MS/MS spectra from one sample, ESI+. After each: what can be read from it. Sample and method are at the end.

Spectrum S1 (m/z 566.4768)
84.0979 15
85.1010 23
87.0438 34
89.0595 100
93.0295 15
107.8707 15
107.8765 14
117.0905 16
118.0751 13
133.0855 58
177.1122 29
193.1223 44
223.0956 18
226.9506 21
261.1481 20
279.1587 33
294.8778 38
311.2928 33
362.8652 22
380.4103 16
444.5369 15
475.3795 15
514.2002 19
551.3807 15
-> Tentative composition C34H64NO5+. A better scan would help confirm this. The spectrum may be mixed. Retention time: 399 s. CE 35.
Assigned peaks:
  311.2928 C20H39O2+
  279.1587 C16H23O4+
  261.1481 C16H21O3+
  223.0956 C12H15O4+
  193.1223 C12H17O2+
  117.0905 C6H13O2+
  87.0438 C4H7O2+
  85.1010 C6H13+

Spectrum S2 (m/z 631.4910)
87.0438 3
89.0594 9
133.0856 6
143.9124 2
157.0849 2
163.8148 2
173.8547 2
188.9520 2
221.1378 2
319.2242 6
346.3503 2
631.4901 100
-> Tentative composition C37H68NaO6+. The spectrum may be mixed. Retention time: 397 s. CE 35.
Assigned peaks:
  631.4901 C37H68NaO6+ (precursor)
  319.2242 C18H32NaO3+
  157.0849 C8H13O3+
  87.0438 C4H7O2+

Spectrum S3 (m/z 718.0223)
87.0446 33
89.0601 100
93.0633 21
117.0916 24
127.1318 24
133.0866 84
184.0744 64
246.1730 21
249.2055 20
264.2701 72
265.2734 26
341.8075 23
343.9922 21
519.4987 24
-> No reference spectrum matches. No confident formula. Low-mass fragments fit 89.0601 C4H9O2+, 87.0446 C4H7O2+. The spectrum may be mixed. Retention time: 394 s. CE 35.

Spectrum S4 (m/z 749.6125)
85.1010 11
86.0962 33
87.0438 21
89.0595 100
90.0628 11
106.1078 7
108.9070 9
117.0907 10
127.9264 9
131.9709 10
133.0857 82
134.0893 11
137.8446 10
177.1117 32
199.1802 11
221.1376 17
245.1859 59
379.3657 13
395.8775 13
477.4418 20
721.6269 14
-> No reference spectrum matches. No confident formula. Low-mass fragments fit 117.0907 C6H13O2+, 89.0595 C4H9O2+, 87.0438 C4H7O2+, 86.0962 C5H12N+, 85.1010 C6H13+. The spectrum may be mixed. Retention time: 395 s. CE 35.

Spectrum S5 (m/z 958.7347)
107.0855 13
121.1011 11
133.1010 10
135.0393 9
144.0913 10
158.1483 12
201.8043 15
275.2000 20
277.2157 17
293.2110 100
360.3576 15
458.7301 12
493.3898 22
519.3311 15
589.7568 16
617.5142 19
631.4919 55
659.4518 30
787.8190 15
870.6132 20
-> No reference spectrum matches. No confident formula. Low-mass fragments fit 121.1011 C9H13+, 107.0855 C8H11+. The spectrum may be mixed. Retention time: 398 s. CE 35.

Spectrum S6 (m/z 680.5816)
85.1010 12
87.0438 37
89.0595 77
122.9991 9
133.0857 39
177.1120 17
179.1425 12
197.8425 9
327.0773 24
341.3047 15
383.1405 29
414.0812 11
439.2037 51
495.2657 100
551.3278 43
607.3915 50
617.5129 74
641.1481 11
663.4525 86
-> Tentative composition C41H78NO6+. Much of the strong signal is not assigned to this ion. The spectrum may be mixed. Retention time: 403 s. CE 35.

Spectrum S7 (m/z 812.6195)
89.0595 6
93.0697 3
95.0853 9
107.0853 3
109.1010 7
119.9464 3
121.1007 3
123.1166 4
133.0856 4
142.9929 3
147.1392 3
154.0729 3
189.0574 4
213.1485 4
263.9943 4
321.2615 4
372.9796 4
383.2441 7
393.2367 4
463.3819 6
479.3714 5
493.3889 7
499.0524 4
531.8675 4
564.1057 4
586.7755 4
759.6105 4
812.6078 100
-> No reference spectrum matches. No confident formula. Low-mass fragments fit 123.1166 C9H15+, 121.1007 C9H13+, 109.1010 C8H13+, 107.0853 C8H11+, 95.0853 C7H11+, 93.0697 C7H9+, 89.0595 C4H9O2+. The spectrum may be mixed. Retention time: 394 s. CE 35.

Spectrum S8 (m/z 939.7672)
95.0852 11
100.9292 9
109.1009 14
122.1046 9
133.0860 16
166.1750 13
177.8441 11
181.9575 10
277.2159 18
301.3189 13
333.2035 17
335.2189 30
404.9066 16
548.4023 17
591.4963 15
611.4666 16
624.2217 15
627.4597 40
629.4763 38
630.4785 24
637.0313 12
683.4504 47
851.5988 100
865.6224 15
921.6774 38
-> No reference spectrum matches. No confident formula. Low-mass fragments fit 109.1009 C8H13+, 95.0852 C7H11+. The spectrum may be mixed. Retention time: 395 s. CE 35.

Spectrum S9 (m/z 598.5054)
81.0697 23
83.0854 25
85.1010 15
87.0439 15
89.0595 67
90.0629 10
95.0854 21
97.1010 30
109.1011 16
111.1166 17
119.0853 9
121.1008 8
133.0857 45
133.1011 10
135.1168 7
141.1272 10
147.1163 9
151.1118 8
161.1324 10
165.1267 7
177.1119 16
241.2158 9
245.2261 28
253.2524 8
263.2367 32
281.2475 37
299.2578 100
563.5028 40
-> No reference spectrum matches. No confident formula. Low-mass fragments fit 161.1324 C12H17+, 151.1118 C10H15O+, 147.1163 C11H15+, 141.1272 C9H17O+, 135.1168 C10H15+, 121.1008 C9H13+, 119.0853 C9H11+, 111.1166 C8H15+, 109.1011 C8H13+, 97.1010 C7H13+, 95.0854 C7H11+, 89.0595 C4H9O2+, 87.0439 C4H7O2+, 85.1010 C6H13+, 83.0854 C6H11+, 81.0697 C6H9+. Retention time: 396 s. CE 35.

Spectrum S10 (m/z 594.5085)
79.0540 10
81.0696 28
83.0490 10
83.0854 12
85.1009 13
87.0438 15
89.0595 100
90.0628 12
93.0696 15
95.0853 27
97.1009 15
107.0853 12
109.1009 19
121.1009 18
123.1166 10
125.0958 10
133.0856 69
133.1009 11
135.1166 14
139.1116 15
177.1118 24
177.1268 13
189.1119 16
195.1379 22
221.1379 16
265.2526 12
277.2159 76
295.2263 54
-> Likely formula C36H64O5 ([M+NH4]+, ion C36H68NO5+). The spectrum may be mixed. Retention time: 403 s. CE 35.
Assigned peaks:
  295.2263 C18H31O3+
  277.2159 C18H29O2+
  265.2526 C18H33O+
  195.1379 C12H19O2+
  189.1119 C9H17O4+
  177.1268 C12H17O+
  139.1116 C9H15O+
  135.1166 C10H15+
  125.0958 C8H13O+
  123.1166 C9H15+
  121.1009 C9H13+
  109.1009 C8H13+
  107.0853 C8H11+
  97.1009 C7H13+
  95.0853 C7H11+
  93.0696 C7H9+
  87.0438 C4H7O2+
  85.1009 C6H13+
  83.0854 C6H11+
  83.0490 C5H7O+
  81.0696 C6H9+
  79.0540 C6H7+

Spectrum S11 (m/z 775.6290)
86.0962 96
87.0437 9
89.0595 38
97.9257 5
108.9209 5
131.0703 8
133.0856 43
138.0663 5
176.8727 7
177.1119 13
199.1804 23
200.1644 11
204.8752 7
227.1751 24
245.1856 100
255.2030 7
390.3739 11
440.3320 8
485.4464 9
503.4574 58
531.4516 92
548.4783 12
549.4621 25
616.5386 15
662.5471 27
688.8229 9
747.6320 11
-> Likely formula C45H82N4O6 ([M+H]+, ion C45H83N4O6+). Retention time: 393 s. CE 35.
Assigned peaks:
  747.6320 C44H83N4O5+ loss of CO
  616.5386 C38H70N3O3+ loss of C7H13NO3
  549.4621 C33H61N2O4+
  548.4783 C33H62N3O3+
  531.4516 C33H59N2O3+
  503.4574 C32H59N2O2+
  485.4464 C32H57N2O+
  245.1856 C12H25N2O3+
  227.1751 C12H23N2O2+
  200.1644 C11H22NO2+
  199.1804 C11H23N2O+
  138.0663 C6H8N3O+
  131.0703 C6H11O3+
  87.0437 C4H7O2+
  86.0962 C5H12N+

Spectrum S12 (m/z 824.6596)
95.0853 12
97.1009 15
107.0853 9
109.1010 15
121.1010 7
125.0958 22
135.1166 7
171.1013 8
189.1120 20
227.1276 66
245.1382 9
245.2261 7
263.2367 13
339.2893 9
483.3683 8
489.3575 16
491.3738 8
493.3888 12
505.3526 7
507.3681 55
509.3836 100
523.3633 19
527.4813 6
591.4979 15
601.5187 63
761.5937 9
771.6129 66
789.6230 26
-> Tentative composition C48H90NO9+. Retention time: 395 s. CE 35.
Assigned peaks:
  789.6230 C48H85O8+ loss of H2O + NH3
  771.6129 C48H83O7+ loss of 2 H2O + NH3
  761.5937 C46H81O8+ loss of C2H9NO
  601.5187 C39H69O4+
  591.4979 C37H67O5+
  527.4813 C36H63O2+
  523.3633 C30H51O7+
  509.3836 C30H53O6+
  507.3681 C30H51O6+
  493.3888 C30H53O5+
  491.3738 C30H51O5+
  483.3683 C28H51O6+
  339.2893 C21H39O3+
  263.2367 C18H31O+
  245.2261 C18H29+
  245.1382 C12H21O5+
  227.1276 C12H19O4+
  189.1120 C9H17O4+
  171.1013 C9H15O3+
  135.1166 C10H15+
  125.0958 C8H13O+
  121.1010 C9H13+
  109.1010 C8H13+
  107.0853 C8H11+
  97.1009 C7H13+
  95.0853 C7H11+

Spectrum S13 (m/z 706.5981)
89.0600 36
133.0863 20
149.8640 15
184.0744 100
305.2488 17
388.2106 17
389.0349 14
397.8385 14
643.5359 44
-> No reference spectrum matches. No confident formula. Low-mass fragments fit 89.0600 C4H9O2+. Retention time: 402 s. CE 35.

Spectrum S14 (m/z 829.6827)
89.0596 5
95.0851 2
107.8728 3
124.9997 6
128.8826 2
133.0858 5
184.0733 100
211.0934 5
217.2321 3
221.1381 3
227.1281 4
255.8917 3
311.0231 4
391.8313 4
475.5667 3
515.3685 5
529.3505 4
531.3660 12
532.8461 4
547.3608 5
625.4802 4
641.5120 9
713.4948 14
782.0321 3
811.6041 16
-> Tentative composition C47H94N2O7P+. A better scan would help confirm this. The spectrum may be mixed. Retention time: 395 s. CE 35.
Assigned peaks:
  184.0733 C5H15NO4P+
  124.9997 C2H6O4P+

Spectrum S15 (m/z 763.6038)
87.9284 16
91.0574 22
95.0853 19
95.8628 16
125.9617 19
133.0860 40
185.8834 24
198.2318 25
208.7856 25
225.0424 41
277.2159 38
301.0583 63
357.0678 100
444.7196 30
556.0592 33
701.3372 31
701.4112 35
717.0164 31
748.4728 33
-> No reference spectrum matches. No confident formula. Low-mass fragments fit 95.0853 C7H11+. Retention time: 393 s. CE 35.

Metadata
Mass spectrometer: Obitrap ID-X Tribrid
Method: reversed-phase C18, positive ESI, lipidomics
Run type: pooled QC
Sample: material: Bone
Project: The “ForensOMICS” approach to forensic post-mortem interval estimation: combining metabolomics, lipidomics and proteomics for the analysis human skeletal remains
